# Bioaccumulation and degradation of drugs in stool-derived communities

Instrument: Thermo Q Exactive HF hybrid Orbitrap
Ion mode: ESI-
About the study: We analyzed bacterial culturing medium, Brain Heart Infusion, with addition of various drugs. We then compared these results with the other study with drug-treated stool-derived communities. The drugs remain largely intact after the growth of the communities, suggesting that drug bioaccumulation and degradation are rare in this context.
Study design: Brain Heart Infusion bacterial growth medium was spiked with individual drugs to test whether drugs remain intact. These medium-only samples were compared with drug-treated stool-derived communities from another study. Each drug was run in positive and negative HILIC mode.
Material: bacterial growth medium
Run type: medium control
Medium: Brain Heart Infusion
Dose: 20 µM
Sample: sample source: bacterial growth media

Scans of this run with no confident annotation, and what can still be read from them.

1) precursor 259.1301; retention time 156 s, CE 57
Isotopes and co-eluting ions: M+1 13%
82.0654|4[C5H8N-] 84.0445|3[C4H6NO-] 102.0552|14[C4H8NO2-]
128.0345|26[C5H6NO3-] 129.1026|13[C6H13N2O-] 130.0866|58[C6H12NO2-]
146.0448|2[C5H8NO4-] 154.1232|5[C9H16NO-] 171.1497|14[C9H19N2O-]
197.1293|5[C10H17N2O2-] 215.1399|17[C10H19N2O3-] 241.1193|26[C11H17N2O4-]
259.1299|100[C11H19N2O5- precursor]
Call: [M-H]- of C11H20N2O5; a weak lead is Leu-Glu, CC(C)CC(N)C(=O)NC(CCC(=O)O)C(=O)O or something close to it. Likely class: Carboxylic acids and derivatives. This scan alone may not settle the call.
Ranked candidates for C11H20N2O5 [M-H]-: 9% Leu-Glu, CC(C)CC(N)C(=O)NC(CCC(=O)O)C(=O)O | 6% Isoleucylglutamate, CCC(C)C(N)C(=O)NC(CCC(=O)O)C(=O)O | 85% none of these

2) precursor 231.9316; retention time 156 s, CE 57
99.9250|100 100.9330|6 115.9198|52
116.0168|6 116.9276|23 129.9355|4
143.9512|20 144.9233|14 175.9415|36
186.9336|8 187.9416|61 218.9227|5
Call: Reads as inorganic or metal-containing ion.

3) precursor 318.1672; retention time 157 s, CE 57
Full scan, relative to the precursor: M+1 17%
64.0020|6 73.0398|18[C2H5N2O-] 74.0238|57[C2H4NO2-]
114.9776|6 143.1181|37[C7H15N2O-] 169.0979|9[C8H13N2O2-]
169.1341|9[C9H17N2O-] 199.1085|14[C9H15N2O3-] 200.1404|25
212.8443|7 217.1194|12[C9H17N2O4-] 244.1309|12
274.1411|100 314.2554|7 318.1664|88[C13H24N3O6- precursor]
Call: Composition C13H24N3O6-; not identified further.

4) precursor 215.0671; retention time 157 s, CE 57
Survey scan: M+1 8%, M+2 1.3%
82.0289|36[C4H4NO-] 84.0447|5[C4H6NO-] 85.0398|11[C3H5N2O-]
113.0348|4[C4H5N2O2-] 128.0346|17[C5H6NO3-] 141.0662|63[C6H9N2O2-]
153.0662|43[C7H9N2O2-] 171.0773|10[C7H11N2O3-] 185.0563|100[C7H9N2O4-]
215.0671|64[C8H11N2O5- precursor]
Call: [M-H]- of C8H12N2O5; probably O=C1CCC(C(=O)NC(CO)C(=O)O)N1 or a near isomer. Likely class: Carboxylic acids and derivatives.
Ranked candidates for C8H12N2O5 [M-H]-: 72% O=C1CCC(C(=O)NC(CO)C(=O)O)N1 | 28% none of these

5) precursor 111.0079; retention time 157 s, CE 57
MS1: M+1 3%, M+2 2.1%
67.0179|20[C4H3O-] 72.7018|5 111.0079|100[C5H3O3- precursor]
Call: Ion C5H3O3-, likely [M-H]- of C5H4O3; structure open. This scan alone may not settle the call.
Ranked candidates for C5H4O3 [M-H]-: 8% Citraconic anhydride, CC1=CC(=O)OC1=O | 5% 2-Furoic acid, O=C(O)c1ccco1 | 4% 4-hydroxy-5-methylidenefuran-2-one, C=C1OC(=O)C=C1O | 3% 3-Furoic acid, O=C(O)c1ccoc1 | 80% none of these

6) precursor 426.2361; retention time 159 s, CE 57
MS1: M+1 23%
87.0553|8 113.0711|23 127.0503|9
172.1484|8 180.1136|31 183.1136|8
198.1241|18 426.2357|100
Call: No formula scored well. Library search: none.

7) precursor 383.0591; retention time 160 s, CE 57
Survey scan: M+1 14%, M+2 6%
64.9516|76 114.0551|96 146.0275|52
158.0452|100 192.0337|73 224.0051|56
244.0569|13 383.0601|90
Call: Candidate ion formulas, none certain: C12H19N2O8S2- (100% of fragment height). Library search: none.

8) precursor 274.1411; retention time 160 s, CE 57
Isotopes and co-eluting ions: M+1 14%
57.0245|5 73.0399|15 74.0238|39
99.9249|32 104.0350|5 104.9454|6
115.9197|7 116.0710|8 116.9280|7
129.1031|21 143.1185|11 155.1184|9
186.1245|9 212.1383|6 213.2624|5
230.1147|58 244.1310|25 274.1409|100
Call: Ion C11H20N3O5-, likely [M-H]- of C11H21N3O5; structure open.

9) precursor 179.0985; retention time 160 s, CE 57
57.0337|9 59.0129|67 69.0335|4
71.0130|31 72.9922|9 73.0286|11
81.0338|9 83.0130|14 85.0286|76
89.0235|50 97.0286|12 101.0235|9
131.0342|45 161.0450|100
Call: No formula scored well. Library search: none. The spectrum may be mixed.

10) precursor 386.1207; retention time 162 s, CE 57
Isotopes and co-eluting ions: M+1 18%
128.0342|100[C5H6NO3-] 133.8728|19 206.7587|25
218.7921|20 239.0690|32 241.9498|22
386.1198|67[C15H20N3O9- precursor]
Call: Composition C15H20N3O9-; not identified further. This scan alone may not settle the call.

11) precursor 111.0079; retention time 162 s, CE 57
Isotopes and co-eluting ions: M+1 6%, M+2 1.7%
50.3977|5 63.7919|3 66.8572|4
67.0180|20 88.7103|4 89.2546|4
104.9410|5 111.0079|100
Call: Ion C5H3O3-, likely [M-H]- of C5H4O3; structure open.

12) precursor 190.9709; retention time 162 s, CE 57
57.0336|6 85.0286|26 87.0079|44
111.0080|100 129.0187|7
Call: No formula scored well. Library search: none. The spectrum may be mixed.

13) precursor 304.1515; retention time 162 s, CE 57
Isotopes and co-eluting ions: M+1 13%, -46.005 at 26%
67.0292|13[C3H3N2-] 74.0238|7[C2H4NO2-] 110.0351|100[C4H4N3O-]
155.1184|6[C8H15N2O-] 260.1255|6 274.1413|8[C11H20N3O5-]
304.1519|21[C12H22N3O6- precursor]
Call: Tentative composition C12H22N3O6-.

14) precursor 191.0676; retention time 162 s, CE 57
57.0337|5[C3H5O-] 85.0286|27[C4H5O2-] 87.0079|48[C3H3O3-]
111.0079|100[C5H3O3-] 129.0185|6[C5H5O4-]
Call: Tentative composition C6H11N2O5-. The spectrum may be mixed.

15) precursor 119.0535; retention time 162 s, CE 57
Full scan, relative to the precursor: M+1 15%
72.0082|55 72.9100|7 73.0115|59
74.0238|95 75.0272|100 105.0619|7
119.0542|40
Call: Tentative composition C4H8NO3-. What was isolated is the M+1 isotope of that ion.

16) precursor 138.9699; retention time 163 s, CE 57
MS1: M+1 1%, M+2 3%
79.9565|100 94.9800|85[CH3O3S-] 138.9699|18[C2H3O5S- precursor]
Call: [M-H]- of C2H4O5S, probably Sulfoacetic acid, O=C(O)CS(=O)(=O)O. Likely class: Organic sulfonic acids and derivatives.
Ranked candidates for C2H4O5S [M-H]-: 80% Sulfoacetic acid, O=C(O)CS(=O)(=O)O | 20% none of these

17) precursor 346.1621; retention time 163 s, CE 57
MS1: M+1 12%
74.0236|9[C2H4NO2-] 84.0081|8[C3H2NO2-] 102.0554|10[C4H8NO2-]
128.0347|35[C5H6NO3-] 141.0674|8[C6H9N2O2-] 183.1134|13[C9H15N2O2-]
186.1247|13 187.1068|11[C8H15N2O3-] 192.1235|9[C8H18NO4-]
302.1366|14 328.1515|29[C14H22N3O6-] 346.1625|100[C14H24N3O7- precursor]
Call: Ion C14H24N3O7-, likely [M-H]- of C14H25N3O7; structure open. This scan alone may not settle the call.

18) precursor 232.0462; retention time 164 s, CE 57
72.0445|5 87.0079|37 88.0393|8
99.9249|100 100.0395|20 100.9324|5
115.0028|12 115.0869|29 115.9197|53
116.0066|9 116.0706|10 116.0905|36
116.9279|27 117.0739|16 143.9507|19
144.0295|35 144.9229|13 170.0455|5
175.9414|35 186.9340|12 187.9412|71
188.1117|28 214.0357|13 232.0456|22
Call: Composition C8H10NO7-; not identified further. Some main peaks are unassigned, so the spectrum may be mixed. The spectrum may be mixed.

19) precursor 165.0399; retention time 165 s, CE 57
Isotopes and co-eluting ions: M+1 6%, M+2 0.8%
59.0129|11[C2H3O2- acetate or sugar cross-ring ion] 71.0129|5[C3H3O2-] 72.9921|7[C2HO3-]
75.0079|100[C2H3O3-] 87.0080|6[C3H3O3-] 129.0186|9[C5H5O4-]
147.0290|6[C5H7O5-] 165.0399|59[C5H9O6- precursor]
Call: [M-H]- of C5H10O6, probably Xylonic acid, O=C(O)C(O)C(O)C(O)CO. Likely class: Organooxygen compounds.
Ranked candidates for C5H10O6 [M-H]-: 78% Xylonic acid, O=C(O)C(O)C(O)C(O)CO | 22% none of these
